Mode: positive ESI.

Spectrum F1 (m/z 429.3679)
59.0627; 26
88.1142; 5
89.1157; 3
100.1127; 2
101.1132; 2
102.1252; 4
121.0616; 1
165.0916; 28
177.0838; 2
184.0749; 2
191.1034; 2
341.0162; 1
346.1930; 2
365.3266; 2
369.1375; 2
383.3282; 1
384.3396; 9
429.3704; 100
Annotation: The ion is C24H49N2O4+. Another ion of the same compound would help confirm this. Elutes at 250 s.

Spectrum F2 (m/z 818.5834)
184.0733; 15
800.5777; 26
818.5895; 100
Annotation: C44H85NO10P+; most likely C44H84NO10P as [M+H]+. No structure assigned. Class: Glycerophospholipids. Confidence 0.80. Elutes at 252 s.
Fragment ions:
  184.0733 C5H15NO4P+
  800.5777 C44H83NO9P+ (H2O lost)
  818.5895 C44H85NO10P+ precursor

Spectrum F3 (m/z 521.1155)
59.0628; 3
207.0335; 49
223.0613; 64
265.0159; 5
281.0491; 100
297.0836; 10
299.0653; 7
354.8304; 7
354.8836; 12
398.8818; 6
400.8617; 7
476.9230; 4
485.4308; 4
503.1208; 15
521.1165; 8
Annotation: Likely siloxane background ion. Confidence 0.95. Elutes at 258 s.

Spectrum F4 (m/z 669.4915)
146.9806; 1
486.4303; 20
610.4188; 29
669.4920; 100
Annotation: Tentatively the lipid SM 30:1;O2 (C35H71N2O6P, [M+Na]+). Confidence 0.54. Elutes at 259 s.
Fragment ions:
  610.4188 C32H62NNaO6P+ (C3H9N lost)
  669.4920 C35H71N2NaO6P+ precursor

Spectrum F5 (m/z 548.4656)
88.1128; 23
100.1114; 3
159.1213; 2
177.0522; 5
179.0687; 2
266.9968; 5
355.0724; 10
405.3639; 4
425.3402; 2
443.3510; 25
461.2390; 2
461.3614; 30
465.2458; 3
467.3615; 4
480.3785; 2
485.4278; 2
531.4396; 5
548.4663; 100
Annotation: Best ion formula, uncertain: C34H62NO4+. This scan alone may not settle the call. Confidence 0.74. Elutes at 263 s.
Fragment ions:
  461.3614 C29H49O4+ (C5H13N lost)
  531.4396 C34H59O4+ (NH3 lost)
  548.4663 C34H62NO4+ precursor

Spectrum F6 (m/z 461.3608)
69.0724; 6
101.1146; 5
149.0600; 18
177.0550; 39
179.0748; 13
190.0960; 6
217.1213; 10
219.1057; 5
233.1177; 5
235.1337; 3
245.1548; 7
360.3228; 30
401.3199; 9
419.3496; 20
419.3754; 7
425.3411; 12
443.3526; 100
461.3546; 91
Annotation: Mass differences fit H2O to 443.3526, 2 H2O to 425.3411. Elutes at 266 s.

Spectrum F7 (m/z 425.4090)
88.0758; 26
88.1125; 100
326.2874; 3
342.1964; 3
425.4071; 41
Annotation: Formula candidates: C26H53N2O2+ (59% of fragment height). Top candidate: [M+H]+ of C26H52N2O2. Assuming C26H53N2O2+: assigned ions: 88.1125 C5H14N+, 88.0758 C4H10NO+. Elutes at 268 s.

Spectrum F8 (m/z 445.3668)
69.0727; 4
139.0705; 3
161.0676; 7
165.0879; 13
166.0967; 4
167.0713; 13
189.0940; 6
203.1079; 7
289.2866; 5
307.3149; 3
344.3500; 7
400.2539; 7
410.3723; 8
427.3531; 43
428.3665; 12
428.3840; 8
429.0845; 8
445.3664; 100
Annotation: Best ion formula, uncertain: C29H49O3+. Elutes at 269 s.

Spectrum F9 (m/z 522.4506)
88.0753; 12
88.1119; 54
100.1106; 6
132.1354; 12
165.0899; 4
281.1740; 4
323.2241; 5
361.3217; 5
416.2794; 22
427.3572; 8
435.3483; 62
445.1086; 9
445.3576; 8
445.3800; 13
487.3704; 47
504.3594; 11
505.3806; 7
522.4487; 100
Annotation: Low-mass fragments fit 88.1119 C5H14N+, 88.0753 C4H10NO+. Elutes at 269 s.

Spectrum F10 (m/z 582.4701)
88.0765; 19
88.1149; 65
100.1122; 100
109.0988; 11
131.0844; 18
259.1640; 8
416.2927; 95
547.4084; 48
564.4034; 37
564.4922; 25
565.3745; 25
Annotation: Low-mass fragments fit 100.1122 C6H14N+, 88.0765 C4H10NO+. Elutes at 270 s.

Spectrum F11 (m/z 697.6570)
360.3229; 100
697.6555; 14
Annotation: Best ion formula, uncertain: C44H86N2NaO2+. Confidence 0.69. Elutes at 270 s.
Fragment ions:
  360.3229 C22H43NNaO+
  697.6555 C44H86N2NaO2+ precursor

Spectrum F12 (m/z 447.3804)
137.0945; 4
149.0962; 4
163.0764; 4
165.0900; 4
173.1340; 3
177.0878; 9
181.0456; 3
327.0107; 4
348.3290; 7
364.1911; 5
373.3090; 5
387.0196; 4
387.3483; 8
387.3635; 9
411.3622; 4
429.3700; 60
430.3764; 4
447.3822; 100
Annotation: The ion is C29H51O3+. This scan alone may not settle the call. Elutes at 276 s.

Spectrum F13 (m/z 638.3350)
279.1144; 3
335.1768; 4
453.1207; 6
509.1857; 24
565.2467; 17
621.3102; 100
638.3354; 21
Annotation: Best ion formula, uncertain: C33H54NO7P2+. Confidence 0.59. Elutes at 279 s.
Fragment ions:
  509.1857 C25H35O7P2+
  565.2467 C29H43O7P2+ (C4H11N lost)
  621.3102 C33H51O7P2+ (NH3 lost)
  638.3354 C33H54NO7P2+ precursor
Possible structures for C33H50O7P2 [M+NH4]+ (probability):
  CC(C)(C)c1ccc(OP2OCC3(CO2)COP(=O)(Oc2ccc(C(C)(C)C)cc2C(C)(C)C)OC3)c(C(C)(C)C)c1: 39%
  not listed: 61%

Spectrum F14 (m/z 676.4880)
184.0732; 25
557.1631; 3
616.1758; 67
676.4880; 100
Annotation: The ion is C36H71NO8P+. Elutes at 279 s.

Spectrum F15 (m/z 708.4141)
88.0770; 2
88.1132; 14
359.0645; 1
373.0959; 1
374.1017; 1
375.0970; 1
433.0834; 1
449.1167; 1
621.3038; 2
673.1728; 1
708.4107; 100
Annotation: Low-mass fragments fit 88.1132 C5H14N+. Formula candidates: C34H62NO14+ (69% of fragment height). Elutes at 280 s.

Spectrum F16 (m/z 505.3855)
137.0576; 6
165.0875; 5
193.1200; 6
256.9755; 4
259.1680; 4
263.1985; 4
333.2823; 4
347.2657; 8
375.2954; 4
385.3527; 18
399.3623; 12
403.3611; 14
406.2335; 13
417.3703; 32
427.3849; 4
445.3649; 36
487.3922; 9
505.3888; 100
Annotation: Mass differences fit C2H4O2 to 445.3649. Elutes at 281 s.

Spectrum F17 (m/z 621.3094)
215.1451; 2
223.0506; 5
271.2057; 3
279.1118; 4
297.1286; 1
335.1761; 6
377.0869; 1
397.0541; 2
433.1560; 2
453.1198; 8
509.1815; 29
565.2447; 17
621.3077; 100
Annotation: Best ion formula, uncertain: C33H51O7P2+. This scan alone may not settle the call. Elutes at 282 s.

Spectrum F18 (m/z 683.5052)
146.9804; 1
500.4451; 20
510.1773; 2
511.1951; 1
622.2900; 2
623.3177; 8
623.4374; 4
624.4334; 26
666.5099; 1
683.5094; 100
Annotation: Best ion formula, uncertain: C36H73N2NaO6P+. Elutes at 282 s.

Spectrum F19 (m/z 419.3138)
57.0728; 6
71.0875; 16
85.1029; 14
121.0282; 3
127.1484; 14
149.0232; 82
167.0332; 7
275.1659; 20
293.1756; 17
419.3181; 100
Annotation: [M+H]+ of C26H42O4; probably Diisononyl phthalate, CC(C)CCCCCCOC(=O)c1ccccc1C(=O)OCCCCCCC(C)C or a near isomer. Class: Benzene and substituted derivatives. Confidence 0.76. Elutes at 283 s.
Fragment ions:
  127.1484 C9H19+
  149.0232 C8H5O3+
  275.1659 C17H23O3+
  293.1756 C17H25O4+
  419.3181 C26H43O4+ precursor
Possible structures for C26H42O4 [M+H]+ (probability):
  Diisononyl phthalate, CC(C)CCCCCCOC(=O)c1ccccc1C(=O)OCCCCCCC(C)C: 76%
  Bis(3,5,5-trimethylhexyl) phthalate, CC(CCOC(=O)c1ccccc1C(=O)OCCC(C)CC(C)(C)C)CC(C)(C)C: 8%
  not listed: 16%

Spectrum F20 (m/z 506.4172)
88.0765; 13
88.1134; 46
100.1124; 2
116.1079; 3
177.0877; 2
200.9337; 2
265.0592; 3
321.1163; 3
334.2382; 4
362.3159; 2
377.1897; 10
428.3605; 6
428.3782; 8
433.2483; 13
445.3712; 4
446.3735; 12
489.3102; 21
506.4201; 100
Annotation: Low-mass fragments fit 116.1079 C6H14NO+, 88.0765 C4H10NO+. Elutes at 284 s.

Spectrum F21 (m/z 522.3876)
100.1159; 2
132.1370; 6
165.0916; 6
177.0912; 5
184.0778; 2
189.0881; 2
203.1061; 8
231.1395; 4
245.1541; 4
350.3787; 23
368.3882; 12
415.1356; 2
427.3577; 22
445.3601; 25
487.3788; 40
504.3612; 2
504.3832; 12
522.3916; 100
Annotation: Tentatively the lipid LPE O-22:1 (C27H56NO6P, [M+H]+). This scan alone may not settle the call. Confidence 0.65. Elutes at 284 s.
Fragment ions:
  165.0916 C10H13O2+
  177.0912 C11H13O2+
  203.1061 C13H15O2+
  231.1395 C15H19O2+
  245.1541 C16H21O2+
  350.3787 C24H48N+
  368.3882 C24H50NO+
  504.3832 C27H55NO5P+ (H2O lost)
  522.3916 C27H57NO6P+ precursor

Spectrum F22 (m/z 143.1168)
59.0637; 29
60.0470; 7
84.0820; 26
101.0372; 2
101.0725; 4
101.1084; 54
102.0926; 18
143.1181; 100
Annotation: Best ion formula, uncertain: C7H15N2O+. This spectrum alone may not be enough to confirm it. Elutes at 286 s.

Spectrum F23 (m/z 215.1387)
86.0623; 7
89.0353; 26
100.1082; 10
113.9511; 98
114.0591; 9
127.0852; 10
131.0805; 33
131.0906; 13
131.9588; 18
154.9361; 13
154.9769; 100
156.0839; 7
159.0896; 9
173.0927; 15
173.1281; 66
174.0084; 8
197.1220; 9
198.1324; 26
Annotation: Best ion formula, uncertain: C10H19N2O3+. Another ion of the same compound would help confirm this. Elutes at 286 s.

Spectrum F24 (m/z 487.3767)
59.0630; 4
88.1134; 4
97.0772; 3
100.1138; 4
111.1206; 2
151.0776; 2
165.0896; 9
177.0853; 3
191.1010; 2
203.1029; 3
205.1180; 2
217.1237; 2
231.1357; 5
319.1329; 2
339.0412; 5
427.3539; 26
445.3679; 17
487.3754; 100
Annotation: Mass differences fit C2H2O to 445.3679. Low-mass fragments fit 97.0772 C5H9N2+. Elutes at 287 s.

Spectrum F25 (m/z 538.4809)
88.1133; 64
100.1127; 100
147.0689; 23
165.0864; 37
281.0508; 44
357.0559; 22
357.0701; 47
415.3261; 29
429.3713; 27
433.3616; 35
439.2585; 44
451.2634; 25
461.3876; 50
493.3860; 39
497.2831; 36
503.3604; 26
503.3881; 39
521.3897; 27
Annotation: Low-mass fragments fit 100.1127 C6H14N+. Elutes at 288 s.

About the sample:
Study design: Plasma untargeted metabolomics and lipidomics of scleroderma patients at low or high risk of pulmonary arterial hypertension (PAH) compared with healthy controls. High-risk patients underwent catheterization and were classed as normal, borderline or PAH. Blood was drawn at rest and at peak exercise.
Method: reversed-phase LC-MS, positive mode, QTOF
Run type: pooled QC
Dataset: Metabolomics Workbench ST000763 - GNPS - Untargeted metabolomics and lipidomics of scleroderma PAH discovery cohort
Accession: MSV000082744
